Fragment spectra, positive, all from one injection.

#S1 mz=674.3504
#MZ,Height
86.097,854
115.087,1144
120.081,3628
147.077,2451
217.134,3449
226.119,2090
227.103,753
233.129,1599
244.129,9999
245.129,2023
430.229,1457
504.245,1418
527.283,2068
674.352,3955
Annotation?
Tentatively CC(N)C(=O)NC(C(=O)N1CCCC1C(=O)NC(Cc1ccc(O)cc1)C(=O)N1CCCC1C(=O)NC(CCC(N)=O)C(=O)O)C(C)C or a related isomer (C32H47N7O9, [M+H]+). RT 2.0 min.
Fragment ions: 86.097: C5H12N+ | 115.087: C5H11N2O+ | 120.081: C8H10N+ | 147.077: C5H11N2O3+ | 217.134: C13H17N2O+ | 226.119: C10H16N3O3+ | 227.103: C10H15N2O4+ | 233.129: C13H17N2O2+ | 244.129: C10H18N3O4+ | 245.129: C14H17N2O2+ | 430.229: C18H32N5O7+ | 504.245: C24H34N5O7+ | 527.283: C23H39N6O8+ | 674.352: precursor

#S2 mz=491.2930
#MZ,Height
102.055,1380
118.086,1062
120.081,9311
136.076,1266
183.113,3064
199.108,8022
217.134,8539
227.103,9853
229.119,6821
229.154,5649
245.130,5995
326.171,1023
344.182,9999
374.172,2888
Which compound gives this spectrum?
By mass alone: 136.076 C8H10NO+, 120.081 C8H10N+, 118.086 C5H12NO2+, 102.055 C4H8NO2+. RT 2.4 min.

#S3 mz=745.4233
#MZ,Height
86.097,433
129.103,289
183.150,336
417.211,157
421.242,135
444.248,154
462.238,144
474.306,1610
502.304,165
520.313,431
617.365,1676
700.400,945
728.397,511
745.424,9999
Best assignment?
Ion C34H58N8NaO9+, likely [M+Na]+ of C34H58N8O9; structure open. This ion alone may not settle the call. RT 2.4 min.
Fragment ions: 86.097: C5H12N+ | 129.103: C6H13N2O+ | 183.150: C10H19N2O+ | 462.238: C25H33N3NaO4+ | 700.400: C33H55N7NaO8+ loss of CH3NO | 728.397: C34H55N7NaO9+ loss of NH3 | 745.424: precursor

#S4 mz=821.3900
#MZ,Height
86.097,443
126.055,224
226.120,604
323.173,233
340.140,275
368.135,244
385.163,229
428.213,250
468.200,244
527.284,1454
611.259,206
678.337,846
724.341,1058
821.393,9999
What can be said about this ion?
By mass alone: 126.055 C6H8NO2+, 86.097 C5H12N+. RT 2.1 min.

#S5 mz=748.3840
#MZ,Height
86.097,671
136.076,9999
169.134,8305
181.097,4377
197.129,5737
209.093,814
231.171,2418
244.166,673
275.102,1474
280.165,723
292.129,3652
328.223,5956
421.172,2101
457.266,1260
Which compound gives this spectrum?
Tentatively CC(C)CC(NC(=O)C(NC(=O)C1CCCN1C(=O)C(CCC(=O)O)NC(=O)C(CCC(N)=O)NC(=O)C(N)Cc1ccc(O)cc1)C(C)C)C(=O)O or a related isomer (C35H53N7O11, [M+H]+). Class: Carboxylic acids and derivatives. RT 2.4 min.
Chance of each structure for C35H53N7O11 [M+H]+: CC(C)CC(NC(=O)C(NC(=O)C1CCCN1C(=O)C(CCC(=O)O)NC(=O)C(CCC(N)=O)NC(=O)C(N)Cc1ccc(O)cc1)C(C)C)C(=O)O, p=37% | not listed, p=63%
Fragment ions: 86.097: C5H12N+ | 136.076: C8H10NO+ | 169.134: C9H17N2O+ | 181.097: C9H13N2O2+ | 197.129: C10H17N2O2+ | 209.093: C10H13N2O3+ | 231.171: C11H23N2O3+ | 244.166: C11H22N3O3+ | 275.102: C14H15N2O4+ | 280.165: C14H22N3O3+ | 292.129: C14H18N3O4+ | 328.223: C16H30N3O4+

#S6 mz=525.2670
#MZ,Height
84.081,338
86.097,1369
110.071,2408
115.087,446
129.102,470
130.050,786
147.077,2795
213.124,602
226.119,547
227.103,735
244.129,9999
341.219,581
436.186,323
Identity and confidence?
Ion C23H37N6O8+, likely [M+H]+ of C23H36N6O8; structure open. Class: Polypeptides. RT 2.0 min.
Chance of each structure for C23H36N6O8 [M+H]+: CC(C)CC(NC(=O)CNC(=O)C1CCC(=O)N1)C(=O)N1CCCC1C(=O)NC(CCC(N)=O)C(=O)O (in silico), p=6% | CCC(C)C(NC(=O)CNC(=O)C1CCC(=O)N1)C(=O)N1CCCC1C(=O)NC(CCC(N)=O)C(=O)O (in silico), p=4% | not listed, p=90%
Fragment ions: 86.097: C5H12N+ | 110.071: C5H8N3+ | 115.087: C5H11N2O+ | 129.102: C6H13N2O+ | 130.050: C5H8NO3+ | 147.077: C5H11N2O3+ | 213.124: C10H17N2O3+ | 226.119: C10H16N3O3+ | 244.129: C10H18N3O4+ | 341.219: C16H29N4O4+

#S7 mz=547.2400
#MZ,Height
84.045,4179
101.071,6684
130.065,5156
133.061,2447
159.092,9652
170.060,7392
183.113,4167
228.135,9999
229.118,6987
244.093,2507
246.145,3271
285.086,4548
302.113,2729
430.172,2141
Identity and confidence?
Formula candidates: C26H35N4O9+ (93% of fragment height). By mass alone: 159.092 C10H11N2+, 130.065 C9H8N+, 101.071 C4H9N2O+, 84.045 C4H6NO+. RT 2.0 min.

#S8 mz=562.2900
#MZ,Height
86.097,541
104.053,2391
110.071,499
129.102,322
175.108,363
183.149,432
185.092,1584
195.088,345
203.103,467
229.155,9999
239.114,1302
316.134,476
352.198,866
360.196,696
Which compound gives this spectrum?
Best ion formula, uncertain: C24H44N5O8S+. RT 2.3 min.
Fragment ions: 86.097: C5H12N+ | 104.053: C4H10NS+ | 110.071: C5H8N3+ | 183.149: C10H19N2O+ | 185.092: C8H13N2O3+ | 203.103: C8H15N2O4+ | 229.155: C11H21N2O3+ | 239.114: C10H15N4O3+ | 316.134: C13H22N3O4S+ | 360.196: C16H30N3O4S+

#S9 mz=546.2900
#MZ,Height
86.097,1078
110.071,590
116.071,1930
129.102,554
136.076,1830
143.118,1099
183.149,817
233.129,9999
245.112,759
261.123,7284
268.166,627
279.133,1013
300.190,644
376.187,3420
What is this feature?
Tentatively CC(N)C(=O)NC(C(=O)N1CCCC1C(=O)NC(Cc1ccc(O)cc1)C(=O)N1CCCC1C(=O)O)C(C)C or a related isomer (C27H39N5O7, [M+H]+). RT 2.1 min.
Chance of each structure for C27H39N5O7 [M+H]+: CC(N)C(=O)NC(C(=O)N1CCCC1C(=O)NC(Cc1ccc(O)cc1)C(=O)N1CCCC1C(=O)O)C(C)C, p=61% | not listed, p=39%
Fragment ions: 86.097: C5H12N+ | 110.071: C5H8N3+ | 116.071: C5H10NO2+ | 129.102: C6H13N2O+ | 136.076: C8H10NO+ | 143.118: C7H15N2O+ | 183.149: C10H19N2O+ | 233.129: C13H17N2O2+ | 261.123: C14H17N2O3+ | 268.166: C13H22N3O3+ | 376.187: C19H26N3O5+

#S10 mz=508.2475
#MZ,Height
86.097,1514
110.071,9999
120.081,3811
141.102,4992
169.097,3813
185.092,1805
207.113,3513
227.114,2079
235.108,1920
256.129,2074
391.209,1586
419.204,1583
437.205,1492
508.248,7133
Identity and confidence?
Formula candidates: C25H38N3O6S+ (87% of fragment height). By mass alone: 169.097 C8H13N2O2+, 141.102 C7H13N2O+, 120.081 C8H10N+, 110.071 C5H8N3+, 86.097 C5H12N+. RT 1.7 min.

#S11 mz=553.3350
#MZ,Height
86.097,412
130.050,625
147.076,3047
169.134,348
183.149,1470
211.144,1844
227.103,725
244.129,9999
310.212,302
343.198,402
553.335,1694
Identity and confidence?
Tentatively CC(C)CC(N)C(=O)N1CCCC1C(=O)NC(C(=O)N1CCCC1C(=O)NC(CCC(N)=O)C(=O)O)C(C)C or a related isomer (C26H44N6O7, [M+H]+). RT 1.9 min.
Chance of each structure for C26H44N6O7 [M+H]+: CC(C)CC(N)C(=O)N1CCCC1C(=O)NC(C(=O)N1CCCC1C(=O)NC(CCC(N)=O)C(=O)O)C(C)C, p=54% | CCC(C)C(N)C(=O)N1CCCC1C(=O)NC(C(=O)N1CCCC1C(=O)NC(CCC(N)=O)C(=O)O)C(C)C (in silico), p=7% | not listed, p=39%
Fragment ions: 86.097: C5H12N+ | 130.050: C5H8NO3+ | 147.076: C5H11N2O3+ | 183.149: C10H19N2O+ | 211.144: C11H19N2O2+ | 227.103: C10H15N2O4+ | 244.129: C10H18N3O4+ | 343.198: C15H27N4O5+ | 553.335: precursor

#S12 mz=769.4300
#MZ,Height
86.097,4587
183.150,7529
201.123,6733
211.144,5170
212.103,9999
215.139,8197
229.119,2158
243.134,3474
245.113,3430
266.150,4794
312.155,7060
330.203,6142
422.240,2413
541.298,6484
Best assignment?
By mass alone: 86.097 C5H12N+. RT 2.4 min.

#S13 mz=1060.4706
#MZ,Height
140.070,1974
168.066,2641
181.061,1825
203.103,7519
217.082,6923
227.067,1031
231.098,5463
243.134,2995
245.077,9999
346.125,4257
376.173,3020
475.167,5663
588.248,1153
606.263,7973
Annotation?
By mass alone: 168.066 C8H10NO3+, 140.070 C7H10NO2+. RT 1.7 min.

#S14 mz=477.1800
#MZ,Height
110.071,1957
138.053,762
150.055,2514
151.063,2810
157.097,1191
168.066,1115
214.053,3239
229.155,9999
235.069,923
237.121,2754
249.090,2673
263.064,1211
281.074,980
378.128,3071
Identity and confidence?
By mass alone: 168.066 C8H10NO3+, 157.097 C7H13N2O2+, 110.071 C5H8N3+. RT 1.5 min.

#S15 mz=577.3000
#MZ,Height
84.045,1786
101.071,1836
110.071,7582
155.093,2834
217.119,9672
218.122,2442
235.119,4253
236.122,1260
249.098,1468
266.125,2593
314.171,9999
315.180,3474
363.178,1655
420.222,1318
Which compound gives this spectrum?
By mass alone: 155.093 C6H11N4O+, 110.071 C5H8N3+, 101.071 C4H9N2O+, 84.045 C4H6NO+. RT 1.5 min.

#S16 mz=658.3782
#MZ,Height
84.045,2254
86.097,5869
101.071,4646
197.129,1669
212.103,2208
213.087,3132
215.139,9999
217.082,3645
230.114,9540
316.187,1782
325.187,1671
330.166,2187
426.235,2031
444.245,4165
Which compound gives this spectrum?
By mass alone: 101.071 C4H9N2O+, 86.097 C5H12N+, 84.045 C4H6NO+. RT 1.8 min.

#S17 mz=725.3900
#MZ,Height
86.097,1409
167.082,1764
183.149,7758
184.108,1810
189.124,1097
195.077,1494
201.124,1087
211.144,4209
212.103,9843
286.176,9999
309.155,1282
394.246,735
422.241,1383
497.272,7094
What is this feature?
By mass alone: 167.082 C8H11N2O2+, 86.097 C5H12N+. RT 2.4 min.

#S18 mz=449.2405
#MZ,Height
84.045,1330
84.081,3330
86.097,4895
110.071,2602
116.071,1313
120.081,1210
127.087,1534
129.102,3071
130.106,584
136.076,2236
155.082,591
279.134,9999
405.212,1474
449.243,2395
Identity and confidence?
Best ion formula, uncertain: C22H33N4O6+. RT 1.8 min.
Fragment ions: 84.045: C4H6NO+ | 84.081: C5H10N+ | 86.097: C5H12N+ | 110.071: C5H8N3+ | 116.071: C5H10NO2+ | 120.081: C8H10N+ | 127.087: C6H11N2O+ | 129.102: C6H13N2O+ | 136.076: C8H10NO+ | 155.082: C7H11N2O2+ | 279.134: C14H19N2O4+ | 449.243: precursor

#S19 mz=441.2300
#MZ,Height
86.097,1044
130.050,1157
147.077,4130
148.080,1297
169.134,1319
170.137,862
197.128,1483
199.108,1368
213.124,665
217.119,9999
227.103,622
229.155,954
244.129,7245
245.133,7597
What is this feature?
By mass alone: 169.134 C9H17N2O+, 147.077 C5H11N2O3+, 130.050 C5H8NO3+, 86.097 C5H12N+. RT 2.1 min.

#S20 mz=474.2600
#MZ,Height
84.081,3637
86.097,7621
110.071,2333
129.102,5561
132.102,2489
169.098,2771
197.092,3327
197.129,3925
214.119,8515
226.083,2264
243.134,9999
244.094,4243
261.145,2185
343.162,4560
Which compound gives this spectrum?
Best ion formula, uncertain: C25H36N3O6+. The call may need more than this one scan. RT 1.6 min.
Chance of each structure for C25H35N3O6 [M+H]+: Di-dihydrocaffeoyl spermidine, O=C(CCc1ccc(O)c(O)c1)NCCCCNCCCNC(=O)CCc1ccc(O)c(O)c1, p=26% | NCCCN(CCCCNC(=O)CCc1ccc(O)c(O)c1)C(=O)CCc1ccc(O)c(O)c1, p=4% | NCCCCN(CCCNC(=O)CCc1ccc(O)c(O)c1)C(=O)CCc1ccc(O)c(O)c1, p=4% | NCCCNCCCCN(C(=O)CCc1ccc(O)c(O)c1)C(=O)CCc1ccc(O)c(O)c1, p=3% | not listed, p=63%
Fragment ions: 84.081: C5H10N+ | 86.097: C5H12N+ | 110.071: C5H8N3+ | 129.102: C6H13N2O+ | 132.102: C6H14NO2+ | 169.098: C8H13N2O2+ | 197.092: C9H13N2O3+ | 197.129: C10H17N2O2+ | 214.119: C9H16N3O3+ | 226.083: C9H12N3O4+ | 243.134: C11H19N2O4+ | 244.094: C9H14N3O5+ | 261.145: C11H21N2O5+

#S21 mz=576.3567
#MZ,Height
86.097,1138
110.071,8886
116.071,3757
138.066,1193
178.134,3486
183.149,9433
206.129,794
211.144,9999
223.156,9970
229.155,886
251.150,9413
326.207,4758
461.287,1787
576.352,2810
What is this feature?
By mass alone: 138.066 C6H8N3O+, 116.071 C5H10NO2+, 110.071 C5H8N3+, 86.097 C5H12N+. RT 2.2 min.

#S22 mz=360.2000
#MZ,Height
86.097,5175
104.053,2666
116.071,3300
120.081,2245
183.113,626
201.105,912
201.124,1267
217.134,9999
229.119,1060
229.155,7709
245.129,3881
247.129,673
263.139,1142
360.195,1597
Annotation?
By mass alone: 120.081 C8H10N+, 116.071 C5H10NO2+, 86.097 C5H12N+. RT 2.2 min.

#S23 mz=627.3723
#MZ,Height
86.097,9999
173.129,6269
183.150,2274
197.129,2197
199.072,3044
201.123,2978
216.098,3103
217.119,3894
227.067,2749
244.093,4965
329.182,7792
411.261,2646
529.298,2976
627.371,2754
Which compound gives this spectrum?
Tentatively CCC(C)C(NC(=O)C1CCCN1C(=O)C(N)C(C)C)C(=O)NC(C(=O)N1CCCC1C(=O)NC(C(=O)O)C(C)O)C(C)O or a related isomer (C29H50N6O9, [M+H]+). RT 1.9 min.
Chance of each structure for C29H50N6O9 [M+H]+: CCC(C)C(NC(=O)C1CCCN1C(=O)C(N)C(C)C)C(=O)NC(C(=O)N1CCCC1C(=O)NC(C(=O)O)C(C)O)C(C)O, p=29% | CC(C)CC(NC(=O)C1CCCN1C(=O)C(N)C(C)C)C(=O)NC(C(=O)N1CCCC1C(=O)NC(C(=O)O)C(C)O)C(C)O (in silico), p=5% | not listed, p=66%
Fragment ions: 86.097: C5H12N+ | 173.129: C8H17N2O2+ | 183.150: C10H19N2O+ | 197.129: C10H17N2O2+ | 199.072: C8H11N2O4+ | 201.123: C9H17N2O3+ | 216.098: C8H14N3O4+ | 217.119: C9H17N2O4+ | 227.067: C9H11N2O5+ | 244.093: C9H14N3O5+ | 529.298: C23H41N6O8+ loss of C6H10O | 627.371: precursor

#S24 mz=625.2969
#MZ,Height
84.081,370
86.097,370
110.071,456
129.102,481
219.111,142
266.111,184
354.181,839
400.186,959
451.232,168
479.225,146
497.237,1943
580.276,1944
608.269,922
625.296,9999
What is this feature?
Tentatively CC(C)C(N)C(=O)N1CCCC1C(=O)NC(Cc1ccc(O)cc1)C(=O)N1CCCC1C(=O)NC(CCC(N)=O)C(=O)O or a related isomer (C29H42N6O8, [M+Na]+). RT 1.8 min.
Chance of each structure for C29H42N6O8 [M+Na]+: CC(C)C(N)C(=O)N1CCCC1C(=O)NC(Cc1ccc(O)cc1)C(=O)N1CCCC1C(=O)NC(CCC(N)=O)C(=O)O, p=50% | CC(C)C(NC(=O)C1CCCN1)C(=O)NC(Cc1ccc(O)cc1)C(=O)N1CCCC1C(=O)NC(CCC(N)=O)C(=O)O (in silico), p=3% | not listed, p=47%
Fragment ions: 84.081: C5H10N+ | 86.097: C5H12N+ | 110.071: C5H8N3+ | 129.102: C6H13N2O+ | 219.111: C10H16N2NaO2+ | 354.181: C20H24N3O3+ | 580.276: C28H39N5NaO7+ loss of CH3NO | 608.269: C29H39N5NaO8+ loss of NH3 | 625.296: precursor

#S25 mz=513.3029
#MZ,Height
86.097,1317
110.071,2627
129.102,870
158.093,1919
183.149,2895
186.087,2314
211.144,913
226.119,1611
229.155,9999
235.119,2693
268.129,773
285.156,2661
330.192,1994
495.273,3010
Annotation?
Ion C23H41N6O7+, likely [M+H]+ of C23H40N6O7; structure open. This ion alone may not settle the call. RT 2.1 min.
Fragment ions: 86.097: C5H12N+ | 110.071: C5H8N3+ | 129.102: C6H13N2O+ | 158.093: C6H12N3O2+ | 183.149: C10H19N2O+ | 186.087: C7H12N3O3+ | 211.144: C11H19N2O2+ | 226.119: C10H16N3O3+ | 229.155: C11H21N2O3+ | 235.119: C11H15N4O2+ | 268.129: C12H18N3O4+ | 285.156: C12H21N4O4+ | 330.192: C16H28NO6+

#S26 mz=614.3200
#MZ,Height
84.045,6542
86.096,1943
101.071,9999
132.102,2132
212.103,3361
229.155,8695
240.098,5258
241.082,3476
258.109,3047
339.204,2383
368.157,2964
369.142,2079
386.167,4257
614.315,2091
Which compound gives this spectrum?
Formula candidates: C31H44N5O8+ (100% of fragment height). By mass alone: 132.102 C6H14NO2+, 101.071 C4H9N2O+, 86.096 C5H12N+, 84.045 C4H6NO+. RT 1.6 min.

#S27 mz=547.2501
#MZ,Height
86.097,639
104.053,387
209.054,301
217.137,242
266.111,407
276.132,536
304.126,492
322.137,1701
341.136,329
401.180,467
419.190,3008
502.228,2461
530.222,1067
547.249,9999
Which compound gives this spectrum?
Ion C23H36N6NaO8+, likely [M+Na]+ of C23H36N6O8; structure open. RT 1.9 min.
Fragment ions: 86.097: C5H12N+ | 209.054: C7H10N2NaO4+ | 304.126: C10H18N5O6+ | 502.228: C22H33N5NaO7+ loss of CH3NO | 530.222: C23H33N5NaO8+ loss of NH3 | 547.249: precursor

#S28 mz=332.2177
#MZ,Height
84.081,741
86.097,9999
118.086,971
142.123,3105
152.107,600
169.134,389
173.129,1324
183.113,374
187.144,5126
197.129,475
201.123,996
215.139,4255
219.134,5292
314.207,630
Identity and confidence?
Tentatively Ile-Thr-Val, CCC(C)C(N)C(=O)NC(C(=O)NC(C(=O)O)C(C)C)C(C)O or a related isomer (C15H29N3O5, [M+H]+). RT 1.8 min.
Chance of each structure for C15H29N3O5 [M+H]+: Ile-Thr-Val, CCC(C)C(N)C(=O)NC(C(=O)NC(C(=O)O)C(C)C)C(C)O, p=41% | Leu-Thr-Val, CC(C)CC(N)C(=O)NC(C(=O)NC(C(=O)O)C(C)C)C(C)O, p=7% | not listed, p=52%
Fragment ions: 84.081: C5H10N+ | 86.097: C5H12N+ | 118.086: C5H12NO2+ | 142.123: C8H16NO+ | 152.107: C9H14NO+ | 173.129: C8H17N2O2+ | 187.144: C9H19N2O2+ | 197.129: C10H17N2O2+ | 201.123: C9H17N2O3+ | 215.139: C10H19N2O3+ | 219.134: C9H19N2O4+ | 314.207: C15H28N3O4+ loss of H2O

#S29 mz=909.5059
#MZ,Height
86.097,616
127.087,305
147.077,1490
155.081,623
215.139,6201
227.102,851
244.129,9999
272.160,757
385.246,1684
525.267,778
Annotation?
By mass alone: 147.077 C5H11N2O3+, 86.097 C5H12N+. RT 1.9 min.

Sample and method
Organism: Bacillus subtilis
MS platform: Q Exactive
Preparation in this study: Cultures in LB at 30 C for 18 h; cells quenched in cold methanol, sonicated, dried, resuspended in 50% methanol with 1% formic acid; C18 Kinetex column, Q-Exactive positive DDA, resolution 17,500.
Run details: material: whole cells; medium: LB
Data set: Bacilus subtilis fungus interaction II
Tags: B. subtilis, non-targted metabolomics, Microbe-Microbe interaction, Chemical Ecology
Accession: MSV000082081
